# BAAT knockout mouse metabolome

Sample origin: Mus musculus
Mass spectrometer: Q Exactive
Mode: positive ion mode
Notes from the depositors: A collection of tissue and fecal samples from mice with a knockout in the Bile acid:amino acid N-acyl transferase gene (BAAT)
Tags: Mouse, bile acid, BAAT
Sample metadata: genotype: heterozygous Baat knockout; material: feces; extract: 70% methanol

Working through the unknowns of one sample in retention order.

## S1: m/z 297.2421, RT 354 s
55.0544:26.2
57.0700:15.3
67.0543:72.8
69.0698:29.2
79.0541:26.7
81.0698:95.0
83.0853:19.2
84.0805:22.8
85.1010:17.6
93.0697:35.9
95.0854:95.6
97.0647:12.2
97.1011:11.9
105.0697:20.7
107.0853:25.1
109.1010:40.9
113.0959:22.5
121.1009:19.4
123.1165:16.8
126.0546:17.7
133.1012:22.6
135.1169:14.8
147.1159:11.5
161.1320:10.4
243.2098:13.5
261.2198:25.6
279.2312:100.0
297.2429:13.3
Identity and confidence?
Neutral losses: H2O to 279.2312, 3 H2O to 243.2098. By mass alone: 135.1169 C10H15+, 123.1165 C9H15+, 121.1009 C9H13+, 113.0959 C7H13O+, 109.1010 C8H13+, 107.0853 C8H11+, 97.1011 C7H13+, 97.0647 C6H9O+, 95.0854 C7H11+, 93.0697 C7H9+, 85.1010 C6H13+, 84.0805 C5H10N+, 83.0853 C6H11+, 81.0698 C6H9+, 79.0541 C6H7+, 69.0698 C5H9+, 67.0543 C5H7+, 57.0700 C4H9+, 55.0544 C4H7+. Often a marker: 84.0805 (lysine or pipecolate immonium); isomers are possible.

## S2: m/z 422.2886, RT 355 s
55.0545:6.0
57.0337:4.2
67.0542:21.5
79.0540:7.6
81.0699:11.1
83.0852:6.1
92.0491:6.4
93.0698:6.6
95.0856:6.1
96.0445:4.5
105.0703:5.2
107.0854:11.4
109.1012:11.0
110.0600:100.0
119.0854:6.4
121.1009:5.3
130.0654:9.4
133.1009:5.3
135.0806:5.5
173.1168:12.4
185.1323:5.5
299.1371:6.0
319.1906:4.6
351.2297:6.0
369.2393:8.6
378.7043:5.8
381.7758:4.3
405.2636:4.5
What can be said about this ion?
Ion formula probably C24H40NO5+. Likely class: Steroids and steroid derivatives. A better scan would help confirm this. Confidence 0.88.
Peaks:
  55.0545: C4H7+
  57.0337: C3H5O+
  67.0542: C5H7+
  79.0540: C6H7+
  81.0699: C6H9+
  83.0852: C6H11+
  93.0698: C7H9+
  95.0856: C7H11+
  105.0703: C8H9+
  107.0854: C8H11+
  109.1012: C8H13+
  119.0854: C9H11+
  121.1009: C9H13+
  133.1009: C10H13+
  135.0806: C9H11O+
  173.1168: C9H17O3+
  185.1323: C14H17+
  319.1906: C19H27O4+
  405.2636: C24H37O5+

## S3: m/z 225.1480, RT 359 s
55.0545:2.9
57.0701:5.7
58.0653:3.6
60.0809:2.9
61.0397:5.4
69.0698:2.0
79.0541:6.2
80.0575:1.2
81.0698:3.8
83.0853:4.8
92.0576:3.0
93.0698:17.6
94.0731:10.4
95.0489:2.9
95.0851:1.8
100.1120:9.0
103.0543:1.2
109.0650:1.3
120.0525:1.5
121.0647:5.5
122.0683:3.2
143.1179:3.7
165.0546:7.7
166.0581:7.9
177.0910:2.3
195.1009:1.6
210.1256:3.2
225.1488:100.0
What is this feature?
C13H21O3+; most likely C13H20O3 as [M+H]+. No structure assigned. Confidence 0.82.
Peaks:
  55.0545: C4H7+
  57.0701: C4H9+
  69.0698: C5H9+
  79.0541: C6H7+
  81.0698: C6H9+
  83.0853: C6H11+
  93.0698: C7H9+
  95.0489: C6H7O+
  95.0851: C7H11+
  103.0543: C8H7+
  109.0650: C7H9O+
  121.0647: C8H9O+
  177.0910: C11H13O2+
  195.1009: C11H15O3+
  210.1256: C12H18O3+•
  225.1488: C13H21O3+ (precursor)

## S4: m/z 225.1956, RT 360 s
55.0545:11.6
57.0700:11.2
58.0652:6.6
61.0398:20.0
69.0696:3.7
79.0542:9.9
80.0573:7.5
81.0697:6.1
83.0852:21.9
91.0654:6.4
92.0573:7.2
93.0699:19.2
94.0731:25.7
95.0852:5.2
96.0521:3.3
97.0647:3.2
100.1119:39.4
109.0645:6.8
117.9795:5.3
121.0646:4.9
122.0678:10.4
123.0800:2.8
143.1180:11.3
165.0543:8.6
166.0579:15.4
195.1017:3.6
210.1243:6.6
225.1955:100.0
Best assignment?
[M+H]+ of C13H24N2O, probably Dicyclohexylurea, O=C(NC1CCCCC1)NC1CCCCC1. A better scan would help confirm this. Confidence 0.85.
Possible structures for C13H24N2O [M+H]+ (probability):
  Dicyclohexylurea, O=C(NC1CCCCC1)NC1CCCCC1: 85%
  not listed: 15%
Peaks:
  55.0545: C4H7+
  57.0700: C4H9+
  58.0652: C3H8N+
  69.0696: C5H9+
  79.0542: C6H7+
  81.0697: C6H9+
  83.0852: C6H11+
  93.0699: C7H9+
  95.0852: C7H11+
  97.0647: C6H9O+
  100.1119: C6H14N+
  109.0645: C7H9O+
  121.0646: C8H9O+
  123.0800: C8H11O+
  143.1180: C7H15N2O+
  225.1955: C13H25N2O+ (precursor)

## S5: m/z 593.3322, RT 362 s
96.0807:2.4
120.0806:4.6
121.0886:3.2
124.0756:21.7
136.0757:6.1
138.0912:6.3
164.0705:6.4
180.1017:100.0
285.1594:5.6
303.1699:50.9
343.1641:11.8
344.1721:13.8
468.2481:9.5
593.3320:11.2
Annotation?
[M+H]+ of C33H44N4O6, probably Urobilinogen, CCC1=C(C)C(Cc2[nH]c(Cc3[nH]c(CC4NC(=O)C(C)=C4CC)c(C)c3CCC(=O)O)c(CCC(=O)O)c2C)NC1=O. Confidence 0.71.
Possible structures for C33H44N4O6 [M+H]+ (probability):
  Urobilinogen, CCC1=C(C)C(Cc2[nH]c(Cc3[nH]c(CC4NC(=O)C(C)=C4CC)c(C)c3CCC(=O)O)c(CCC(=O)O)c2C)NC1=O: 71%
  CCC1=C(C)C(Cc2[nH]c(Cc3[nH]c(CC4NC(=O)C(CC)=C4C)c(C)c3CCC(=O)O)c(CCC(=O)O)c2C)NC1=O: 6%
  not listed: 23%
Peaks:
  120.0806: C8H10N+
  124.0756: C7H10NO+
  136.0757: C8H10NO+
  138.0912: C8H12NO+
  164.0705: C9H10NO2+
  180.1017: C10H14NO2+
  285.1594: C17H21N2O2+
  303.1699: C17H23N2O3+
  343.1641: C19H23N2O4+
  344.1721: C19H24N2O4+•
  468.2481: C26H34N3O5+
  593.3320: C33H45N4O6+ (precursor)

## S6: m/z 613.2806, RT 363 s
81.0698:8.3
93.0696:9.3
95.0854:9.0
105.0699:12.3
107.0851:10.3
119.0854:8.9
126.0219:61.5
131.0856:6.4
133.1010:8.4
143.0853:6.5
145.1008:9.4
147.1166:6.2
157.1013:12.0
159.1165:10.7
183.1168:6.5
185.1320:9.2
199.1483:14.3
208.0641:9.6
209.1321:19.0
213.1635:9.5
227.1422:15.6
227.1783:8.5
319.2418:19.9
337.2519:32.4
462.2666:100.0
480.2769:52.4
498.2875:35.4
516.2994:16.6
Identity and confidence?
The ion is C26H49N2O10S2+. Confidence 0.97.
Peaks:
  81.0698: C6H9+
  93.0696: C7H9+
  95.0854: C7H11+
  105.0699: C8H9+
  107.0851: C8H11+
  119.0854: C9H11+
  126.0219: C2H8NO3S+
  131.0856: C10H11+
  133.1010: C10H13+
  143.0853: C11H11+
  145.1008: C11H13+
  147.1166: C11H15+
  157.1013: C12H13+
  159.1165: C12H15+
  183.1168: C14H15+
  185.1320: C14H17+
  199.1483: C15H19+
  208.0641: C7H14NO4S+
  213.1635: C16H21+
  227.1422: C16H19O+
  227.1783: C17H23+
  516.2994: C26H46NO7S+

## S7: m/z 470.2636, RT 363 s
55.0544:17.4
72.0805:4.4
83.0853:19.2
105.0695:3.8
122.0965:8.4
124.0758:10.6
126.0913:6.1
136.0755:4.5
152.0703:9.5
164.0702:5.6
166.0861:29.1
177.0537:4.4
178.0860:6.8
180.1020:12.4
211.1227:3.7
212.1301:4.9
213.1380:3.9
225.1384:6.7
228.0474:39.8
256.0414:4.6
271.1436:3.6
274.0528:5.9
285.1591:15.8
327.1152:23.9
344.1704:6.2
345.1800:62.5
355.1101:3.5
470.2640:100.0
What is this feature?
By mass alone: 152.0703 C8H10NO2+, 136.0755 C8H10NO+, 126.0913 C7H12NO+, 124.0758 C7H10NO+, 122.0965 C8H12N+, 105.0695 C8H9+, 83.0853 C6H11+, 72.0805 C4H10N+, 55.0544 C4H7+.

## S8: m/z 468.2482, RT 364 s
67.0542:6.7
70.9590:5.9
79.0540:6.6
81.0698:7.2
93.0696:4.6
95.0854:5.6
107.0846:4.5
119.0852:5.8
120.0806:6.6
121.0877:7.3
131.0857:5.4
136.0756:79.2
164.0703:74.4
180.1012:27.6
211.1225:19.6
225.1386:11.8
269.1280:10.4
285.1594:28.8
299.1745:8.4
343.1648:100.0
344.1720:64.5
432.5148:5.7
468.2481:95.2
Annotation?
Formula candidates: C26H34N3O5+, score 0.66. If right, neutral C26H33N3O5, [M+H]+. If C26H34N3O5+: fragment formulas: 343.1648 C19H23N2O4+, 299.1745 C18H23N2O2+, 285.1594 C17H21N2O2+, 269.1280 C16H17N2O2+, 225.1386 C15H17N2+, 211.1225 C14H15N2+, 180.1012 C10H14NO2+, 164.0703 C9H10NO2+, 136.0756 C8H10NO+, 131.0857 C10H11+, 120.0806 C8H10N+, 119.0852 C9H11+, 107.0846 C8H11+, 95.0854 C7H11+, 93.0696 C7H9+, 81.0698 C6H9+, 79.0540 C6H7+, 67.0542 C5H7+.
